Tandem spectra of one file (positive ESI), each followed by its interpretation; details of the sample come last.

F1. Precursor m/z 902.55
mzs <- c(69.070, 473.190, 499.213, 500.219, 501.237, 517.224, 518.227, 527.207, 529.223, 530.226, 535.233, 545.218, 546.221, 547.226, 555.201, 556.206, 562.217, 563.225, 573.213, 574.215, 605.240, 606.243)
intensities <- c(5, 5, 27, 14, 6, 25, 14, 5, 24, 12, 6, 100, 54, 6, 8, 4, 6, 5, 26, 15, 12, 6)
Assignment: Likely formula C55H72N4O7 ([M+H]+, ion C55H73N4O7+). Likely class: Tetrapyrroles and derivatives. What was isolated is the M+1 isotope of that ion. RT = 4.2 min

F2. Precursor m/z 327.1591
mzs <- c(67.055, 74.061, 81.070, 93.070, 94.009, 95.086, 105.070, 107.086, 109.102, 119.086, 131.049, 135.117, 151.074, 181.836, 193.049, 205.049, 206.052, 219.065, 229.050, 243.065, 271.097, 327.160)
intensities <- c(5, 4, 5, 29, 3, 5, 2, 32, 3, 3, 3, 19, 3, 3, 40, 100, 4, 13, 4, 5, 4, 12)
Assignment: Fragments with one fitting formula: 135.117 C10H15+, 107.086 C8H11+, 93.070 C7H9+, 67.055 C5H7+. RT = 4.2 min

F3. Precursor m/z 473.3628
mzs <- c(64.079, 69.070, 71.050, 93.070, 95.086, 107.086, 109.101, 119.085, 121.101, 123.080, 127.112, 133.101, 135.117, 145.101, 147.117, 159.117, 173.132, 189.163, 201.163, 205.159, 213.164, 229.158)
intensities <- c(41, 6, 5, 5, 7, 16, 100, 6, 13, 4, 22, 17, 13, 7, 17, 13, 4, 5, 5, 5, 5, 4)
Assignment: Fragments with one fitting formula: 159.117 C12H15+, 147.117 C11H15+, 145.101 C11H13+, 135.117 C10H15+, 133.101 C10H13+, 127.112 C8H15O+, 119.085 C9H11+, 109.101 C8H13+, 107.086 C8H11+, 95.086 C7H11+, 71.050 C4H7O+, 69.070 C5H9+. RT = 4.3 min

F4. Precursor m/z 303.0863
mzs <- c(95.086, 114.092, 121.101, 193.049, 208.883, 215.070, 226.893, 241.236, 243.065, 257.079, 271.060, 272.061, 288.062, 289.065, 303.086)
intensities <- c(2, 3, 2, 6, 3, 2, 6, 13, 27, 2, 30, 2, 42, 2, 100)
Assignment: Fragments with one fitting formula: 114.092 C6H12NO+. RT = 4.4 min

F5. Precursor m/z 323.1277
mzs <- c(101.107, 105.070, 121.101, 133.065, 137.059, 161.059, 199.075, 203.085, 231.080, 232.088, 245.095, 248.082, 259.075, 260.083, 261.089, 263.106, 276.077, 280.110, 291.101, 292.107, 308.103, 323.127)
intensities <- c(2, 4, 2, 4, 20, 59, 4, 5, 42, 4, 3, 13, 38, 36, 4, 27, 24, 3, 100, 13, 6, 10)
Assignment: Unassigned. RT = 4.4 min

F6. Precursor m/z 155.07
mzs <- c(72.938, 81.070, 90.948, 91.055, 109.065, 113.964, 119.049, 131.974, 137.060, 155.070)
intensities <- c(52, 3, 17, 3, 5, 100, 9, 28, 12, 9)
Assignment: Fragments with one fitting formula: 109.065 C7H9O+. RT = 4.5 min

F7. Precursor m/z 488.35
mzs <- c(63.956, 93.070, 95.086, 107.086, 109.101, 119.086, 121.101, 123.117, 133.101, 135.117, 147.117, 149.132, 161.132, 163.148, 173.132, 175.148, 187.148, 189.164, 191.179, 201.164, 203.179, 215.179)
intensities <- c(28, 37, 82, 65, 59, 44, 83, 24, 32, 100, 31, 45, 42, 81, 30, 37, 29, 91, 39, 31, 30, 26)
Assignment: Fragments with one fitting formula: 173.132 C13H17+, 163.148 C12H19+, 161.132 C12H17+, 149.132 C11H17+, 147.117 C11H15+, 135.117 C10H15+, 133.101 C10H13+, 123.117 C9H15+, 119.086 C9H11+, 109.101 C8H13+, 107.086 C8H11+, 95.086 C7H11+, 93.070 C7H9+. RT = 4.5 min

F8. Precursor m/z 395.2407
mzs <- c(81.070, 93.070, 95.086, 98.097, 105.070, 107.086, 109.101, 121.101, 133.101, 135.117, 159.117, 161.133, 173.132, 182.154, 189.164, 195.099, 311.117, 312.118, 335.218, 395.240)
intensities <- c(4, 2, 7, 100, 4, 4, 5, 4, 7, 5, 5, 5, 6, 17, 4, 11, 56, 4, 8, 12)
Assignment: Fragments with one fitting formula: 161.133 C12H17+, 159.117 C12H15+, 135.117 C10H15+, 133.101 C10H13+, 98.097 C6H12N+, 95.086 C7H11+. RT = 4.5 min

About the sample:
Species: Euphorbiaceae
Acquired on: Q-Exactive Plus
Study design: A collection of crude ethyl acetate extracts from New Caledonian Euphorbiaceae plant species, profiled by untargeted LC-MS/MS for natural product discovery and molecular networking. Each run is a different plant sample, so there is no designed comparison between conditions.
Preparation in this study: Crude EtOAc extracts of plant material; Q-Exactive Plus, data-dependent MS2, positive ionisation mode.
Extract: ethyl acetate
Material: plant crude extract
Method: Q-Exactive Plus, ddMS2, positive mode
Setting: New Caledonia
Project: New Caledonian Euphorbiaceae part1
Tags: euphorbiaceae, new-caledonia
